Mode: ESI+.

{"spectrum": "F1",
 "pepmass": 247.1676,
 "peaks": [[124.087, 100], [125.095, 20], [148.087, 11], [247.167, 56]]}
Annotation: Ion formula probably C16H23O2+. tR 485 s.
Peaks: 125.095 C8H13O+; 247.167 C16H23O2+ (precursor)

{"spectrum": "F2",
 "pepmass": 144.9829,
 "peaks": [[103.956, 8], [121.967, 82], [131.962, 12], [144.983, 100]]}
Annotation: Ion formula probably C5H2N2NaS+. A better scan would help confirm this. tR 486 s.

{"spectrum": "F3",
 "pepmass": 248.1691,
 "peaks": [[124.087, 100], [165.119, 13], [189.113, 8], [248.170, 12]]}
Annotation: Ion formula probably C12H19N6+. What was isolated is the M+1 isotope of that ion. tR 487 s.

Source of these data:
MS platform: maXis
Run type: blank
Title: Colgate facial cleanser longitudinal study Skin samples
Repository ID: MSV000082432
